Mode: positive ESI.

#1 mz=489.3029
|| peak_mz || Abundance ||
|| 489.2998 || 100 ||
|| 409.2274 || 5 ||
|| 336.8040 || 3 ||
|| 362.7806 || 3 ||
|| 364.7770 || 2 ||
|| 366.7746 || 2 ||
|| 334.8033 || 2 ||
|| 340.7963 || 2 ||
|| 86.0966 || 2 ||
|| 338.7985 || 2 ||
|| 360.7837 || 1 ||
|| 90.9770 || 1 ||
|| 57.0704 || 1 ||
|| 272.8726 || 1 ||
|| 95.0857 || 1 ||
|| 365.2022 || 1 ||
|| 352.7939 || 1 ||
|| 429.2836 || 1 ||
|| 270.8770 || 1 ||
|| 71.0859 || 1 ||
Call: Losses from the precursor: C2H4O2 to 429.2836. Fragments with one fitting formula: 95.0857 C7H11+, 86.0966 C5H12N+, 71.0859 C5H11+, 57.0704 C4H9+. Commonly read as 86.0966 (leucine or isoleucine immonium), though other structures fit. Formula: undetermined. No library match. It comes off at 51.9 min.

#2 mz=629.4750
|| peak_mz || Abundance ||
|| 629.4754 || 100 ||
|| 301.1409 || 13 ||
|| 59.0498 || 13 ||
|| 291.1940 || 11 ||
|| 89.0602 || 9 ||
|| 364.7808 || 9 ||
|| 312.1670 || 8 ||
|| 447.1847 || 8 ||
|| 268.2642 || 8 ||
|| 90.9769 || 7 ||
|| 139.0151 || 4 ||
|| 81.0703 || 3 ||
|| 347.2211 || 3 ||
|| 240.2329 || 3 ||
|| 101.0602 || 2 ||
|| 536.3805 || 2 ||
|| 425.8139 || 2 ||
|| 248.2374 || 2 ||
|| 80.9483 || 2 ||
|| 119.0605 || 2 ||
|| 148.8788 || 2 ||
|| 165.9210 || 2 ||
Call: Best ion formula, uncertain: C37H66NaO6+. It comes off at 50.9 min.

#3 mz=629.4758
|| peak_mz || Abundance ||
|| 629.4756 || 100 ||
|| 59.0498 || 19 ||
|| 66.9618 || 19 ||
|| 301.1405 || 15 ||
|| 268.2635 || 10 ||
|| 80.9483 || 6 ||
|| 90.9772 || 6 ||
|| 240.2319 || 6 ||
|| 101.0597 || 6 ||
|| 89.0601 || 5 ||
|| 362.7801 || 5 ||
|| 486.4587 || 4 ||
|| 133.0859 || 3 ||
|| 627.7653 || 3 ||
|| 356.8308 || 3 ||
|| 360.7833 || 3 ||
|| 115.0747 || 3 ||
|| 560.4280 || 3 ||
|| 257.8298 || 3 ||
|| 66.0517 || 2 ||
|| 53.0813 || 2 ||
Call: Fragments with one fitting formula: 133.0859 C6H13O3+, 101.0597 C5H9O2+, 89.0601 C4H9O2+, 59.0498 C3H7O+. Commonly read as 133.0859 (polyethylene glycol unit), 89.0601 (polyethylene glycol unit), though other structures fit. Formula: undetermined. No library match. It comes off at 46.7 min.

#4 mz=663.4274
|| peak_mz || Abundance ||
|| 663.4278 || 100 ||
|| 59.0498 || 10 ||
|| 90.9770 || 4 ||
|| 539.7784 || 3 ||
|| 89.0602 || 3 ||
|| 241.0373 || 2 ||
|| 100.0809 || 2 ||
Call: Fragments with one fitting formula: 89.0602 C4H9O2+, 59.0498 C3H7O+. Commonly read as 89.0602 (polyethylene glycol unit), though other structures fit. Formula: undetermined. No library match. It comes off at 46.4 min.

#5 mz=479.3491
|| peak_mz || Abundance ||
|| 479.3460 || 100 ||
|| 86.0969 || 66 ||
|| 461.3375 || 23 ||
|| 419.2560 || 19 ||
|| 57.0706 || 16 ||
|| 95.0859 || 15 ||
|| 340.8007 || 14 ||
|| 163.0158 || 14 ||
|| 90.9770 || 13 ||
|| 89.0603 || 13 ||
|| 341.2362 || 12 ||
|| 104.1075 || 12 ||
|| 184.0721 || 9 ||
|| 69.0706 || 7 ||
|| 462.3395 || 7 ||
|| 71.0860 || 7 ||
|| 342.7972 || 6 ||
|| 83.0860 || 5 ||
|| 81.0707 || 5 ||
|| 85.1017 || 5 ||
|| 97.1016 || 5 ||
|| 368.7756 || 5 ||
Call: Fragments with one fitting formula: 104.1075 C5H14NO+, 97.1016 C7H13+, 95.0859 C7H11+, 89.0603 C4H9O2+, 86.0969 C5H12N+, 85.1017 C6H13+, 83.0860 C6H11+, 81.0707 C6H9+, 71.0860 C5H11+, 69.0706 C5H9+, 57.0706 C4H9+. Commonly read as 104.1075 (choline), 89.0603 (polyethylene glycol unit), though other structures fit. Candidate ion formulas, none certain: C27H47N2O5+ 0.22. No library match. It comes off at 48.5 min.

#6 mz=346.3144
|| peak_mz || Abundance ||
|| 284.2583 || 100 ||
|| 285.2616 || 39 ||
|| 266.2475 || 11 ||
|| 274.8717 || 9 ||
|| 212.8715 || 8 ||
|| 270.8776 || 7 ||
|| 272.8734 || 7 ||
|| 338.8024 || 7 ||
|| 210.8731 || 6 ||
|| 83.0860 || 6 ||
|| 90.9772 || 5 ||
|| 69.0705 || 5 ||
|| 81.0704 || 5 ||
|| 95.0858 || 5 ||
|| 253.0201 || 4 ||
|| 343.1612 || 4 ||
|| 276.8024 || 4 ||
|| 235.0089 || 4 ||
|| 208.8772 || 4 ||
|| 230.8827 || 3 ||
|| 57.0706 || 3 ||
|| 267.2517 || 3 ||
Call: Fragments with one fitting formula: 83.0860 C6H11+, 69.0705 C5H9+. Formula: undetermined. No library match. It comes off at 47.9 min.

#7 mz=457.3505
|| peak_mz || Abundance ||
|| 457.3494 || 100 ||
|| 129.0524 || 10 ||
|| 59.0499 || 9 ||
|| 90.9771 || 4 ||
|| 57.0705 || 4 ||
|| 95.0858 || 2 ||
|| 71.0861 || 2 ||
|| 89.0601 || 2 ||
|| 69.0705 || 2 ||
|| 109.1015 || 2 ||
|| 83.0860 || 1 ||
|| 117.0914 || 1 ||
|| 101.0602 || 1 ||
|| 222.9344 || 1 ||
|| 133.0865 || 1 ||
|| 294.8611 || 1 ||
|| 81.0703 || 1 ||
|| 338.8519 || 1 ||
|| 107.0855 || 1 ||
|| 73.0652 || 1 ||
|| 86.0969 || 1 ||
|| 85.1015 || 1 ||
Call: Fragments with one fitting formula: 133.0865 C6H13O3+, 117.0914 C6H13O2+, 109.1015 C8H13+, 107.0855 C8H11+, 101.0602 C5H9O2+, 95.0858 C7H11+, 89.0601 C4H9O2+, 86.0969 C5H12N+, 85.1015 C6H13+, 83.0860 C6H11+, 81.0703 C6H9+, 73.0652 C4H9O+, 71.0861 C5H11+, 69.0705 C5H9+, 57.0705 C4H9+. Commonly read as 89.0601 (polyethylene glycol unit), though other structures fit. Formula: undetermined. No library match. It comes off at 51.8 min.

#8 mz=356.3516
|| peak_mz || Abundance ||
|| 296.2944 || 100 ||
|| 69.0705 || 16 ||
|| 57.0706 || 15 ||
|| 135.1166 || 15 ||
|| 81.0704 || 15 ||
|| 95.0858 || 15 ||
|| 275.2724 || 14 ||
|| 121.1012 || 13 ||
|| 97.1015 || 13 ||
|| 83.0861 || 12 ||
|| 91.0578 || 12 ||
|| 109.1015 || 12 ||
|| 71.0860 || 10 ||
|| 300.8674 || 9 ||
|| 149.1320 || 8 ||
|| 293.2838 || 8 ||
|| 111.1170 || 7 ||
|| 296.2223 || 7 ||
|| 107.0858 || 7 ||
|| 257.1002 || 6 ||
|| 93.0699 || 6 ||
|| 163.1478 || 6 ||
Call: Ion formula C22H46NO2+; adduct and structure open. (p = 0.99). It comes off at 50.0 min.
Fragment ions: 293.2838 = C20H37O+ (C2H9NO lost); 163.1478 = C12H19+; 149.1320 = C11H17+; 135.1166 = C10H15+; 121.1012 = C9H13+; 111.1170 = C8H15+; 109.1015 = C8H13+; 107.0858 = C8H11+; 97.1015 = C7H13+; 95.0858 = C7H11+; 93.0699 = C7H9+; 83.0861 = C6H11+; 81.0704 = C6H9+; 71.0860 = C5H11+; 69.0705 = C5H9+; 57.0706 = C4H9+

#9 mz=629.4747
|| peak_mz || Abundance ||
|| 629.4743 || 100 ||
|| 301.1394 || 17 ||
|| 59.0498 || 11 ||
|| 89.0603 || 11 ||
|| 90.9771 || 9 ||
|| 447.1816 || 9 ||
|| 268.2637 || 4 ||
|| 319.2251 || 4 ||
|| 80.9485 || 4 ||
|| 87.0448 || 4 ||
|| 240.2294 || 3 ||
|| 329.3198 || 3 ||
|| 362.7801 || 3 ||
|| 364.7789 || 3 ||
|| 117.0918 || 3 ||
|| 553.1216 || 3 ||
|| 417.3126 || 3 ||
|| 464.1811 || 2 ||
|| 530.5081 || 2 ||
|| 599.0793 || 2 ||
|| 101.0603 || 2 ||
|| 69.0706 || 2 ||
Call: Fragments with one fitting formula: 117.0918 C6H13O2+, 101.0603 C5H9O2+, 89.0603 C4H9O2+, 87.0448 C4H7O2+, 69.0706 C5H9+, 59.0498 C3H7O+. Commonly read as 89.0603 (polyethylene glycol unit), though other structures fit. Formula: undetermined. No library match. It comes off at 51.5 min.

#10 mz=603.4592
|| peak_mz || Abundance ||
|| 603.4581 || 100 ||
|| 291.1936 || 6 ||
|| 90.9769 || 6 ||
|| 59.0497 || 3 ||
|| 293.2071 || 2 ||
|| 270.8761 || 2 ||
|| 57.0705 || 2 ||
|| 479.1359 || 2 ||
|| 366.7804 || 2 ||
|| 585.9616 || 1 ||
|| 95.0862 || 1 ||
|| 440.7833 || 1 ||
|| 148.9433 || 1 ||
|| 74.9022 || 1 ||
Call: Fragments with one fitting formula: 95.0862 C7H11+, 59.0497 C3H7O+, 57.0705 C4H9+. Formula: undetermined. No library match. It comes off at 49.7 min.

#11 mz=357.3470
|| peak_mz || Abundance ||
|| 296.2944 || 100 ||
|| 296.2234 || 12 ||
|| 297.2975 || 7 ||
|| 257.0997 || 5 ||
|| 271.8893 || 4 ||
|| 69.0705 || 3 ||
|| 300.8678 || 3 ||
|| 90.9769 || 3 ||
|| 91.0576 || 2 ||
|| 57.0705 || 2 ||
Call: Best ion formula, uncertain: C21H45N2O2+. It comes off at 49.0 min.

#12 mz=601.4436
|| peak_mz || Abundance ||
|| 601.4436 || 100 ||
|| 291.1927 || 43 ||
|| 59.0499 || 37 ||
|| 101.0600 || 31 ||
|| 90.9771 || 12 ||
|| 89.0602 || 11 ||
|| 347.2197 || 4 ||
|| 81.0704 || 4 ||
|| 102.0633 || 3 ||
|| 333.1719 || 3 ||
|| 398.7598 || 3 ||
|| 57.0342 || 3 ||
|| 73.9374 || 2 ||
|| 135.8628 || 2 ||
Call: Best ion formula, uncertain: C35H62NaO6+. (p = 0.83). It comes off at 46.6 min.
Fragment ions: 601.4436 = C35H62NaO6+ precursor; 347.2197 = C19H32NaO4+; 101.0600 = C5H9O2+; 81.0704 = C6H9+; 59.0499 = C3H7O+; 57.0342 = C3H5O+

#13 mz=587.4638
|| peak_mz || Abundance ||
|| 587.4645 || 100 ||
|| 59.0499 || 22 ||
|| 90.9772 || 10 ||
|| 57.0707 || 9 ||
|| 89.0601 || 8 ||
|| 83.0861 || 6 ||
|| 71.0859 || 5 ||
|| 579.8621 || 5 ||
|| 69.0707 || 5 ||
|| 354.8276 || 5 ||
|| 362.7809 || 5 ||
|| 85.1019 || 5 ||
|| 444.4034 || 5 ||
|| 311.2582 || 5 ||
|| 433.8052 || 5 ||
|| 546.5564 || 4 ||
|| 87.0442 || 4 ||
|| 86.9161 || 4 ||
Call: Fragments with one fitting formula: 89.0601 C4H9O2+, 87.0442 C4H7O2+, 85.1019 C6H13+, 83.0861 C6H11+, 71.0859 C5H11+, 69.0707 C5H9+, 59.0499 C3H7O+. Commonly read as 89.0601 (polyethylene glycol unit), though other structures fit. Formula: undetermined. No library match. It comes off at 49.8 min.

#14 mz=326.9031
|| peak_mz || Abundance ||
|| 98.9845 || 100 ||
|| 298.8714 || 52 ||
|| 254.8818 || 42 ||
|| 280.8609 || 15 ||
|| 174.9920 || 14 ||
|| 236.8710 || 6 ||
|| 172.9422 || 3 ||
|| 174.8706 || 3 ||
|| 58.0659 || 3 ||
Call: Reads as inorganic or metal-containing ion. (p = 0.80). It comes off at 51.4 min.

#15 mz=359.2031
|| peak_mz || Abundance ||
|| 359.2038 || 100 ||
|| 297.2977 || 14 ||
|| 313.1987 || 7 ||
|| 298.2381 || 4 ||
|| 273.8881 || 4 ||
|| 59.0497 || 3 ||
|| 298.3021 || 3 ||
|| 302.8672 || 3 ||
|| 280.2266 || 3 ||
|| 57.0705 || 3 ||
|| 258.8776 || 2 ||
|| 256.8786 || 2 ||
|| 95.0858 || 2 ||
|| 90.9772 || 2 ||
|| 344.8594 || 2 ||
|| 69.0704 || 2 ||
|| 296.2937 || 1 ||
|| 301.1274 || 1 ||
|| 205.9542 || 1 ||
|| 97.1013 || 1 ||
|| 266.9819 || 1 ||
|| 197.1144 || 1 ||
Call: Best ion formula, uncertain: C16H32NaO7+. The call may need more than this one scan. It comes off at 52.1 min.

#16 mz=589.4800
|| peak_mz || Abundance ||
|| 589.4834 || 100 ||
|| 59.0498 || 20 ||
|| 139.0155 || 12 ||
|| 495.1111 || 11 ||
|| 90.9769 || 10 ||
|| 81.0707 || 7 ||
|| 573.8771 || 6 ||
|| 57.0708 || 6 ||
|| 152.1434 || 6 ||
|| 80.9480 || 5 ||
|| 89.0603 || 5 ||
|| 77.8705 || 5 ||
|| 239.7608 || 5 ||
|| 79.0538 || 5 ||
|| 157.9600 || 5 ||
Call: Fragments with one fitting formula: 152.1434 C10H18N+, 89.0603 C4H9O2+, 81.0707 C6H9+, 79.0538 C6H7+, 59.0498 C3H7O+. Commonly read as 89.0603 (polyethylene glycol unit), though other structures fit. Formula: undetermined. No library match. It comes off at 47.5 min.

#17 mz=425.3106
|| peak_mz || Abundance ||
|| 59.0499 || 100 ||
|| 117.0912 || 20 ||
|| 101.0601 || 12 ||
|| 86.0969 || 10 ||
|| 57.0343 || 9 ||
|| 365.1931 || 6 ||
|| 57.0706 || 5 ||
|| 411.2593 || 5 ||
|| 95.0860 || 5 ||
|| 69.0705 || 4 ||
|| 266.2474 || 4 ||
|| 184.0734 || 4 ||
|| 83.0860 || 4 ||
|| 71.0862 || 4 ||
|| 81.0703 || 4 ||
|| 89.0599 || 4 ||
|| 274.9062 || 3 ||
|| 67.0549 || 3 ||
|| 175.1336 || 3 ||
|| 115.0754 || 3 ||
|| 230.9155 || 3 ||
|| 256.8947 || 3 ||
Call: Fragments with one fitting formula: 117.0912 C6H13O2+, 101.0601 C5H9O2+, 86.0969 C5H12N+, 59.0499 C3H7O+, 57.0706 C4H9+. Formula: undetermined. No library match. It comes off at 49.5 min.

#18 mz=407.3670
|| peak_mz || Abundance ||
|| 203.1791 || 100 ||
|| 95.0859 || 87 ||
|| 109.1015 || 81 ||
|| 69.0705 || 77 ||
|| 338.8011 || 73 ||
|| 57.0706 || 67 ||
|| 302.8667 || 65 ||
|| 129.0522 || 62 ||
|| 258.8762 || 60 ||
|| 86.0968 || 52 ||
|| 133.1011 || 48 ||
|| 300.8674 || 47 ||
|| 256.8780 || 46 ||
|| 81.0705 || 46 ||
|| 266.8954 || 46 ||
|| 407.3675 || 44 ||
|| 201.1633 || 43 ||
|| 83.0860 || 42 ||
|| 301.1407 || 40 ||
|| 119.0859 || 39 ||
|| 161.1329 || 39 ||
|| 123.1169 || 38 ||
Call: Fragments with one fitting formula: 161.1329 C12H17+, 133.1011 C10H13+, 123.1169 C9H15+, 119.0859 C9H11+, 109.1015 C8H13+, 95.0859 C7H11+, 86.0968 C5H12N+, 83.0860 C6H11+, 81.0705 C6H9+, 69.0705 C5H9+, 57.0706 C4H9+. Formula: undetermined. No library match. It comes off at 46.6 min.

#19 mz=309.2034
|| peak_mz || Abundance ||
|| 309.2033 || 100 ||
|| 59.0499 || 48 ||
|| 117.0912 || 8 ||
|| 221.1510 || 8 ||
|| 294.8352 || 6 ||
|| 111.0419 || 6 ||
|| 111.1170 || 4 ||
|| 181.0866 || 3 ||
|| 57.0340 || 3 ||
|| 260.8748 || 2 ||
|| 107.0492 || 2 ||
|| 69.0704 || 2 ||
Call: [M+Na]+ of C16H30O4; a weak lead is 2,2,4-Trimethyl-1,3-pentadienol diisobutyrate, CC(C)C(=O)OCC(C)(C)C(OC(=O)C(C)C)C(C)C or something close to it. (p = 0.61). It comes off at 51.8 min.
Fragment ions: 309.2033 = C16H30NaO4+ precursor; 221.1510 = C12H22NaO2+ (C4H8O2 lost); 117.0912 = C6H13O2+; 111.1170 = C8H15+; 111.0419 = C4H8NaO2+; 107.0492 = C7H7O+; 59.0499 = C3H7O+; 57.0340 = C3H5O+
Ranked candidates for C16H30O4 [M+Na]+: 2,2,4-Trimethyl-1,3-pentadienol diisobutyrate, CC(C)C(=O)OCC(C)(C)C(OC(=O)C(C)C)C(C)C, p=30%; other, p=70%

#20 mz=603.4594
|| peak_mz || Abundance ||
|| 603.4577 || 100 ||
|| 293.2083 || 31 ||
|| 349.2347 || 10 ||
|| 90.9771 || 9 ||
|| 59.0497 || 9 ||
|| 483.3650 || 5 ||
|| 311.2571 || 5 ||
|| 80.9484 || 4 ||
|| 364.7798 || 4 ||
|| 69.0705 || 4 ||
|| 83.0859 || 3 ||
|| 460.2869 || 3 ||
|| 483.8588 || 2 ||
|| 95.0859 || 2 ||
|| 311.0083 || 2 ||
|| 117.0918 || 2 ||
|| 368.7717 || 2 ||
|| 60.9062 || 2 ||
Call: Ion C35H64NaO6+, likely [M+Na]+ of C35H64O6; structure open. It comes off at 48.7 min.

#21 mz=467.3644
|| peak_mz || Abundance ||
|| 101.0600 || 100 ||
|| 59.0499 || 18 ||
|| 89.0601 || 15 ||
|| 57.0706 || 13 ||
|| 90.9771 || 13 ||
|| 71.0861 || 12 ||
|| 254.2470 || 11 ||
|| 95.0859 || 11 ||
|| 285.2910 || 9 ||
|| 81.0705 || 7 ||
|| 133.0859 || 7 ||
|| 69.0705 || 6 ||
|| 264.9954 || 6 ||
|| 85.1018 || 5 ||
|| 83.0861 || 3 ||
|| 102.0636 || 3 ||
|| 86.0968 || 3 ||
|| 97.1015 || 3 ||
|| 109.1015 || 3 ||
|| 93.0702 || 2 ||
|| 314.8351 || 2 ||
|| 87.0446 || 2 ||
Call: Fragments with one fitting formula: 133.0859 C6H13O3+, 101.0600 C5H9O2+, 95.0859 C7H11+, 89.0601 C4H9O2+, 85.1018 C6H13+, 81.0705 C6H9+, 71.0861 C5H11+, 69.0705 C5H9+, 59.0499 C3H7O+, 57.0706 C4H9+. Formula: undetermined. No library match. It comes off at 52.9 min.

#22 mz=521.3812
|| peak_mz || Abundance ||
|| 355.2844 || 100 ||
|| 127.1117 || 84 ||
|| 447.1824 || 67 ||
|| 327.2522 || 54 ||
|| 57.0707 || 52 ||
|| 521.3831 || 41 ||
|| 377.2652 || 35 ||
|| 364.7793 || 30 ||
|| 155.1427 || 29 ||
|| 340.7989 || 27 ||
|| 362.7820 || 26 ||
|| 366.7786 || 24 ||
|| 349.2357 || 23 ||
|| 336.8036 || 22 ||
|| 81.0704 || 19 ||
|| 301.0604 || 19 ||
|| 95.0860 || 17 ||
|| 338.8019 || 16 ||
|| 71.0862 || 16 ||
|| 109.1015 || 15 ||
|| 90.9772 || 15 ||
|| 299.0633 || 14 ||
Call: Ion C29H54NaO6+, likely [M+Na]+ of C29H54O6; structure open. Likely class: Glycerolipids. (p = 0.99). It comes off at 48.7 min.
Fragment ions: 521.3831 = C29H54NaO6+ precursor; 355.2844 = C21H39O4+; 349.2357 = C19H34NaO4+; 327.2522 = C17H36NaO4+; 155.1427 = C10H19O+; 127.1117 = C8H15O+; 109.1015 = C8H13+; 95.0860 = C7H11+; 81.0704 = C6H9+; 71.0862 = C5H11+; 57.0707 = C4H9+

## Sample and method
Species: Bathymodiolus azoricus
MS platform: Q Exactive
Preparation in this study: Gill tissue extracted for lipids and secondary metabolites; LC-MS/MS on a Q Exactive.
Material: gill tissue
Study: Bathymodiolus comp
Tags: metabolomics
MassIVE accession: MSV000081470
